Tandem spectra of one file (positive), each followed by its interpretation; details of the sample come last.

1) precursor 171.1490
Strong [> 50 %]: [171.1489 [C9H19N2O+ (precursor)] 89.0714 [C3H9N2O+ loss of C6H10] 57.0706 [C4H9+] 73.0290]
Medium [10–50 %]: [72.0450 [C3H6NO+ loss of C6H13N] 101.0600 83.0860 [C6H11+ loss of C3H8N2O] 146.9612]
Weak [≤ 10 %]: [128.9509 57.0343 [C3H5O+] 69.0705 [C5H9+] 148.9769 55.0550 [C4H7+] 147.9608 109.1014 [C8H13+ loss of CH6N2O] 111.0442 111.0806 [C7H11O+ loss of C2H8N2] 129.9503 129.0910 147.9645 131.9743 147.9449]
Likely formula C9H18N2O ([M+H]+, ion C9H19N2O+). A better scan would help confirm this. (p = 0.76). Observed at 470 s.

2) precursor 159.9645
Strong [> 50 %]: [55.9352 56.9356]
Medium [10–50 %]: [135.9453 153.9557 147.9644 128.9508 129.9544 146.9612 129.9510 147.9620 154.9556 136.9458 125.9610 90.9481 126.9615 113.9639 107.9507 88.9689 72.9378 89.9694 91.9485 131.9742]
Likely inorganic or metal-containing ion. (p = 0.80). Observed at 470 s.

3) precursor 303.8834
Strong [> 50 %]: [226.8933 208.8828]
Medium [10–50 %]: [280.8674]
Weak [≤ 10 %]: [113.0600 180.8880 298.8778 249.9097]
Likely inorganic or metal-containing ion. (p = 0.80). Observed at 472 s.

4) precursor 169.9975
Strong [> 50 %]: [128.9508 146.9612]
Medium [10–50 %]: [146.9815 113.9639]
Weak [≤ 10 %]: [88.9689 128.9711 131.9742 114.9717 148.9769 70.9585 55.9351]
Likely inorganic or metal-containing ion. (p = 0.80). Observed at 476 s.

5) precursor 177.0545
Strong [> 50 %]: [149.0232 [C8H5O3+ loss of C2H4]]
Medium [10–50 %]: [146.9612 153.9367 128.9508]
Weak [≤ 10 %]: [153.9557 135.9453 55.9351 171.9471 135.9262 158.9611 88.9689]
[M+H-H2O]+ of C10H10O4; best candidate, uncertain: Monoethyl phthalate, CCOC(=O)c1ccccc1C(=O)O. (p = 0.54). Observed at 478 s.
Structure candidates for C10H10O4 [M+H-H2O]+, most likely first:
- Monoethyl phthalate, CCOC(=O)c1ccccc1C(=O)O, p=0.54
- not listed, p=0.46

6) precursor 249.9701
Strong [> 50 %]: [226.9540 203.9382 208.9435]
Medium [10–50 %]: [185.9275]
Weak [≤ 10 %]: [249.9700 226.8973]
Likely inorganic or metal-containing ion. (p = 0.80). Observed at 479 s.

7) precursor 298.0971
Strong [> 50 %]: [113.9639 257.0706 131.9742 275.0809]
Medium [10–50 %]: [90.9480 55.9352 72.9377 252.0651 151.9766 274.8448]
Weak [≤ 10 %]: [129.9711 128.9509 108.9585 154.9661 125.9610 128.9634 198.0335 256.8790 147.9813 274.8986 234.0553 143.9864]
Likely iron adduct ion: FeC12H22N2O3+. (p = 0.90). Observed at 479 s.

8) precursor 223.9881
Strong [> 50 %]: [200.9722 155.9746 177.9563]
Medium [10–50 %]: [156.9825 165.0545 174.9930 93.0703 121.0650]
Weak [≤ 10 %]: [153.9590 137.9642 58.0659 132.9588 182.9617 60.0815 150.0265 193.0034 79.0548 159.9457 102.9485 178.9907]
Likely inorganic or metal-containing ion. (p = 0.80). Observed at 480 s.

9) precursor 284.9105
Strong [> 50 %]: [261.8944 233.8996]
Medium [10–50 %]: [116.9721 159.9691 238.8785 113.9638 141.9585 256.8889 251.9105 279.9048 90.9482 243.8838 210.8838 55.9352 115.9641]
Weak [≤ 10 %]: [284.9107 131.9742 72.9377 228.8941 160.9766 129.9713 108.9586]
Likely inorganic or metal-containing ion. (p = 0.80). Observed at 482 s.

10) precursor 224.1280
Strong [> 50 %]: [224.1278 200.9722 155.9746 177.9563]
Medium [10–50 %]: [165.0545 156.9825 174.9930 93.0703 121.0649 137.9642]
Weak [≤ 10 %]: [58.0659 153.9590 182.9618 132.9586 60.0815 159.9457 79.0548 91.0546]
Ion formula probably C12H18NO3+. Some main peaks are unassigned, so the spectrum may be mixed. Observed at 483 s.

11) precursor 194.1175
Strong [> 50 %]: [194.1174 [C11H16NO2+ (precursor)]]
Medium [10–50 %]: [135.0440 [C8H7O2+ loss of C3H9N] 58.0659 [C3H8N+]]
[M]+ of C11H16NO2; a weak lead is (4-carboxyphenyl)methyl-trimethylazanium, C[N+](C)(C)Cc1ccc(C(=O)O)cc1 or something close to it. (p = 0.52). Observed at 484 s.
Structure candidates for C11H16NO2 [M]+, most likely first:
- (4-carboxyphenyl)methyl-trimethylazanium, C[N+](C)(C)Cc1ccc(C(=O)O)cc1, p=0.35
- (3-carboxyphenyl)methyl-trimethylazanium, C[N+](C)(C)Cc1cccc(C(=O)O)c1, p=0.06
- not listed, p=0.59

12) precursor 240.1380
Strong [> 50 %]: [91.0547 [C7H7+]]
Medium [10–50 %]: [240.1380 [C16H18NO+ (precursor)] 181.1010 [C14H13+ loss of C2H5NO] 120.0809 [C8H10N+]]
Weak [≤ 10 %]: [72.0451 [C3H6NO+]]
[M+H]+ of C16H17NO; best candidate, uncertain: N,N-dibenzylacetamide, CC(=O)N(Cc1ccccc1)Cc1ccccc1. (p = 0.59). Observed at 486 s.
Structure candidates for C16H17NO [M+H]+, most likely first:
- N,N-dibenzylacetamide, CC(=O)N(Cc1ccccc1)Cc1ccccc1, p=0.59
- not listed, p=0.41

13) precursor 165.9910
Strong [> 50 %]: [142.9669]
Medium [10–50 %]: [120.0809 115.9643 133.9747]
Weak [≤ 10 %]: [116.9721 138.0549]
Likely inorganic or metal-containing ion. (p = 0.80). Observed at 497 s.

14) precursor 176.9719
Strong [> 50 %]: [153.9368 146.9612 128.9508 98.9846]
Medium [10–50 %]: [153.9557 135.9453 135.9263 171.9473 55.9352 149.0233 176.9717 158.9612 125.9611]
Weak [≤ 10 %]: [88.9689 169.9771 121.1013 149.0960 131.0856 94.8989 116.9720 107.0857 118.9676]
Likely inorganic or metal-containing ion. (p = 0.80). Observed at 501 s.

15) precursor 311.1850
Strong [> 50 %]: [209.1171 [C12H17O3+] 237.1118 [C13H17O4+ loss of C4H10O]]
Medium [10–50 %]: [255.1224 [C13H19O5+ loss of C4H8] 57.0706 [C4H9+]]
Weak [≤ 10 %]: [311.1849 [C17H27O5+ (precursor)] 293.1743 [C17H25O4+ loss of H2O] 153.0546 [C8H9O3+] 191.1066 [C12H15O2+] 181.0494 [C9H9O4+]]
Likely formula C17H26O5 ([M+H]+, ion C17H27O5+). (p = 0.83). Observed at 501 s.

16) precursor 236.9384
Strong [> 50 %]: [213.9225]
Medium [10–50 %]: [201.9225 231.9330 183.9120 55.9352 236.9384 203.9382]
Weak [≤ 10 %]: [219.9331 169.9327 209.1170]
Likely inorganic or metal-containing ion. (p = 0.80). Observed at 504 s.

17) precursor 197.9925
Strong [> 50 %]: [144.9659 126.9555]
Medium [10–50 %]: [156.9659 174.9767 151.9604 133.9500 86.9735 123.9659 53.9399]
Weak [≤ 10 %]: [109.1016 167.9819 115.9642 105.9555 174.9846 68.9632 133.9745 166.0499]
Likely inorganic or metal-containing ion. (p = 0.80). Observed at 505 s.

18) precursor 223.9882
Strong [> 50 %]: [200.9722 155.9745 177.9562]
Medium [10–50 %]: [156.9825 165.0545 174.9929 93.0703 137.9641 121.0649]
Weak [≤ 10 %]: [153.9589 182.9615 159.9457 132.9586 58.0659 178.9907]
Likely inorganic or metal-containing ion. (p = 0.80). Observed at 507 s.

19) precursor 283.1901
Strong [> 50 %]: [149.0960 [C10H13O+]]
Medium [10–50 %]: [121.0649 [C8H9O+] 231.8990 259.8938 236.8780 241.8835 208.8833 95.0859 [C7H11+] 111.0443 [C6H7O2+]]
Weak [≤ 10 %]: [81.0704 [C6H9+] 129.0545 [C6H9O3+] 101.0601 [C5H9O2+] 213.8884 109.1014 [C8H13+] 135.1168 [C10H15+] 109.0651 [C7H9O+] 59.0499 [C3H7O+] 249.9100 67.0549 [C5H7+] 121.1013 [C9H13+] 93.0702 [C7H9+]]
Likely formula C16H26O4 ([M+H]+, ion C16H27O4+). (p = 0.77). Observed at 507 s.
Structure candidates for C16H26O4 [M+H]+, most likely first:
- COC(C)CC(=O)C1=C(C)C(OC(C)=O)CCC1(C)C, p=0.14
- COC(=O)C=CCCC(C)C=C(C)C(=O)OC(C)(C)C, p=0.06
- 1-[2-[2-(2-methylphenoxy)propoxy]propoxy]propan-1-ol, CCC(O)OCC(C)OCC(C)Oc1ccccc1C, p=0.06
- 1-[2-[2-(3-methylphenoxy)propoxy]propoxy]propan-1-ol, CCC(O)OCC(C)OCC(C)Oc1cccc(C)c1, p=0.04
- not listed, p=0.70

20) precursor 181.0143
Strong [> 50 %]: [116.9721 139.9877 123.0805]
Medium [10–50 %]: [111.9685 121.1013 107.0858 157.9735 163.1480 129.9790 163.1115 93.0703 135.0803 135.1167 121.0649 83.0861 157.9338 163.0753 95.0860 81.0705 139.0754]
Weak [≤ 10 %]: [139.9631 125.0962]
No annotation. Observed at 508 s.

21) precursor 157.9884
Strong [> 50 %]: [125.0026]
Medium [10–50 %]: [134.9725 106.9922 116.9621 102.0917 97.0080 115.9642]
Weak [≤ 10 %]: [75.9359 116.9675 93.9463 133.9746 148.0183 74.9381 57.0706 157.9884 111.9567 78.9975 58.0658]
Likely calcium adduct ion: CaC5H5NONa+. (p = 0.66). Observed at 509 s.

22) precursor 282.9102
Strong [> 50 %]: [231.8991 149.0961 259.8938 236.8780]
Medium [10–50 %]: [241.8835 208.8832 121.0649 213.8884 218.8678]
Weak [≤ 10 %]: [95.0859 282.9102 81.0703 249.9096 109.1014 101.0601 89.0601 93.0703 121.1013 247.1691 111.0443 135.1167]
Likely inorganic or metal-containing ion. (p = 0.80). Observed at 512 s.

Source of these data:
Acquired on: QExactive+
This injection: run type: blank
Data set: DOM LCMS Interlab Ring Trial - Lab 9
